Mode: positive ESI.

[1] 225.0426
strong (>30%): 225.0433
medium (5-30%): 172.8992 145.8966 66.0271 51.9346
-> Reads as inorganic or metal-containing ion. Retention 0.3 min. Energy setting: 23.

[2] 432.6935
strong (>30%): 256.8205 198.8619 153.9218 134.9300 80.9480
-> Reads as inorganic or metal-containing ion. Retention 1.4 min. Energy setting: 23.

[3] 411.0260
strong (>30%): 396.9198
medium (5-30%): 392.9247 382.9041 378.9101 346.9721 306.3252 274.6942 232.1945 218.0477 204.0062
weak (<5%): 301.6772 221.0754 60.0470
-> Reads as inorganic or metal-containing ion. The spectrum may be mixed. Retention 1.7 min. Energy setting: 23.

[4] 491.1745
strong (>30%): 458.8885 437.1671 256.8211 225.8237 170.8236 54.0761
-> Tentative composition C26H27N4O4S+. Retention 1.8 min. Energy setting: 23.

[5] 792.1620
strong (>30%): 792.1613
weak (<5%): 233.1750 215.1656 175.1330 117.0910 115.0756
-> No formula scored well. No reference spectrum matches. Retention 2.8 min. Energy setting: 23.

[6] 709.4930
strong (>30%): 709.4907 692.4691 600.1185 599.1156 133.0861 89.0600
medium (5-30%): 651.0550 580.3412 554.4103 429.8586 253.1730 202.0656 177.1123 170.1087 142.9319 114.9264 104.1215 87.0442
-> Tentative composition C36H70NO12+. What was isolated is the M+1 isotope of that ion. Retention 3.1 min. Energy setting: 23.

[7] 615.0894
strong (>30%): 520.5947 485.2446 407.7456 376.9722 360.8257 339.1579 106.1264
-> Tentative composition C30H24KO12+. This ion alone may not settle the call. Some main peaks are unassigned, so the spectrum may be mixed. Retention 4.0 min. Energy setting: 23.

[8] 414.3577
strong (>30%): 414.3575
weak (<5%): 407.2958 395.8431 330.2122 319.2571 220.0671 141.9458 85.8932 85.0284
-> Tentative composition C24H48NO4+. Retention 4.8 min. Energy setting: 23.

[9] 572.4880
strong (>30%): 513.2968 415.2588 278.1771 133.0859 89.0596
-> Tentative composition C33H66NO6+. Retention 5.2 min. Energy setting: 23.

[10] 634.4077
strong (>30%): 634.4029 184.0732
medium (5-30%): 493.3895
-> Tentative composition C32H61NO9P+. Likely class: Glycerophospholipids. Retention 5.4 min. Energy setting: 23.
Assigned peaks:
  184.0732 C5H15NO4P+
  493.3895 C30H53O5+
  634.4029 C32H61NO9P+ precursor

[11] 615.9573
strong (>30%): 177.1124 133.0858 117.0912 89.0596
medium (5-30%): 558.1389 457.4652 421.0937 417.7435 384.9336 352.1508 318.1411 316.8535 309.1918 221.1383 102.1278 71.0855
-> No formula scored well. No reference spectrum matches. The spectrum may be mixed. Retention 5.4 min. Energy setting: 23.

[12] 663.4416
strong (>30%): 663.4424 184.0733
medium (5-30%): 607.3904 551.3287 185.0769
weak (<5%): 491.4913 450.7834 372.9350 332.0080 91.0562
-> Likely the lipid PS 28:0 (C34H66NO10P, [M+H-H2O]+). What was isolated is the M+1 isotope of that ion. Retention 5.5 min. Energy setting: 23.

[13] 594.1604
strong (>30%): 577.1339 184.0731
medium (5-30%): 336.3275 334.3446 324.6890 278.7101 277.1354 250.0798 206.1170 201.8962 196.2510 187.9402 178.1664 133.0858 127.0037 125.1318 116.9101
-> Precursor loses NH3 to 577.1339. No formula scored well. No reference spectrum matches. Retention 5.5 min. Energy setting: 23.

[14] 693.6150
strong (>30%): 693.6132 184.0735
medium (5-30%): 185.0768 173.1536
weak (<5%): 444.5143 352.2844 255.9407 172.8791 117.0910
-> No formula scored well. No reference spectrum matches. Retention 5.6 min. Energy setting: 23.

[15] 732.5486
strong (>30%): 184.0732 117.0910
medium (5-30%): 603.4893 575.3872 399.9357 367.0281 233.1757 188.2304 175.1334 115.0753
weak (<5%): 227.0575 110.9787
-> No formula scored well. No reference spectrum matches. Retention 5.9 min. Energy setting: 23.

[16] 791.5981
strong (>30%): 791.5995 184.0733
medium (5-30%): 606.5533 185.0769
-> Tentatively the lipid PS O-37:1 (C43H84NO9P, [M+H]+). What was isolated is the M+1 isotope of that ion. Retention 6.1 min. Energy setting: 23.

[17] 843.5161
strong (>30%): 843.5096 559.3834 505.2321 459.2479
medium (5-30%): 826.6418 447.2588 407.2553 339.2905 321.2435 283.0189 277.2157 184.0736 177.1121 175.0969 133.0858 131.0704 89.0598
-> Tentative composition C46H77NaO10P+. This ion alone may not settle the call. The spectrum may be mixed. Retention 6.3 min. Energy setting: 23.
Assigned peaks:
  131.0704 C6H11O3+
  175.0969 C8H15O4+
  277.2157 C18H29O2+
  283.0189 C6H13NaO9P+
  459.2479 C21H41NaO7P+
  505.2321 C25H39NaO7P+
  843.5096 C46H77NaO10P+ precursor

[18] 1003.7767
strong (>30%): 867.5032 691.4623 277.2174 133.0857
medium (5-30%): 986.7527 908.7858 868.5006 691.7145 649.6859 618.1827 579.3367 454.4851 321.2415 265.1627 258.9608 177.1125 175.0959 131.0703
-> No formula scored well. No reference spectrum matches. Retention 6.4 min. Energy setting: 23.

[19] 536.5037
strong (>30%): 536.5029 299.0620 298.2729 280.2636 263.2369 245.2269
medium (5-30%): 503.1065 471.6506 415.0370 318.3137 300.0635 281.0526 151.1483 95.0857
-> No formula scored well. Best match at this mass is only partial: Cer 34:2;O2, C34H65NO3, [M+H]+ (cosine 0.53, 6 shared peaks). Retention 6.5 min. Energy setting: 23.

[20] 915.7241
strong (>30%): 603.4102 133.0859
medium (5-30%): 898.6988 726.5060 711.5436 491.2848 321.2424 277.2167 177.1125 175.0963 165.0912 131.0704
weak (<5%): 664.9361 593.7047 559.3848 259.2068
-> Precursor loses NH3 to 898.6988. No formula scored well. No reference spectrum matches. Retention 6.6 min. Energy setting: 23.

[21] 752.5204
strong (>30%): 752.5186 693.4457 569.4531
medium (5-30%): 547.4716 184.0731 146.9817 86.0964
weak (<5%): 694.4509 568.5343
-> Ion C40H76NNaO8P+, likely [M+Na]+ of C40H76NO8P; structure open. Likely class: Glycerophospholipids. Retention 6.7 min. Energy setting: 23.
Assigned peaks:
  86.0964 C5H12N+
  146.9817 C2H5NaO4P+
  547.4716 C35H63O4+
  693.4457 C37H67NaO8P+ loss of C3H9N
  752.5186 C40H76NNaO8P+ precursor

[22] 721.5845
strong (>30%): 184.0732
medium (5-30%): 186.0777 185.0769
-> Ion C39H82N2O7P+, likely [M+H]+ of C39H81N2O7P; structure open. The spectrum may be mixed. Retention 6.8 min. Energy setting: 23.
Assigned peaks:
  184.0732 C5H15NO4P+

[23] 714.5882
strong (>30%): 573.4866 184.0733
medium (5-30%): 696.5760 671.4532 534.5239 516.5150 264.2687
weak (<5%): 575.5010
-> Precursor loses H2O to 696.5760, C6H12O6 to 534.5239. No formula scored well. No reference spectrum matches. Retention 7.1 min. Energy setting: 23.

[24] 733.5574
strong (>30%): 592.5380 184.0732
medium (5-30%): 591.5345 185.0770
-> Composition C40H79NO8P+; not identified further. What was isolated is the M+1 isotope of that ion. Retention 7.7 min. Energy setting: 23.

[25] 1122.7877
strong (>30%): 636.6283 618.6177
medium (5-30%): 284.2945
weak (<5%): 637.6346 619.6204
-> [M+H]+ of C59H111NO18; a weak lead is CCCCCCCCC=CCCCCCCCC(=O)NC(COC1OC(CO)C(OC2OC(CO)C(OC3OC(CO)C(O)C(O)C3O)C(O)C2O)C(O)C1O)C(O)CCCCCCCCCCCCCCCCCCCC or something close to it. Likely class: Sphingolipids. Retention 7.7 min. Energy setting: 23.
Assigned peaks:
  284.2945 C18H38NO+
  618.6177 C41H80NO2+
  636.6283 C41H82NO3+

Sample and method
Sample origin: Homo sapiens
Instrument: Thermo Orbitrap Exploris 240
Strain: HFF-hTERT fibroblasts
Time: 48 hours post infection
Material: cultured fibroblast cells
Treatment: mock infection
Sample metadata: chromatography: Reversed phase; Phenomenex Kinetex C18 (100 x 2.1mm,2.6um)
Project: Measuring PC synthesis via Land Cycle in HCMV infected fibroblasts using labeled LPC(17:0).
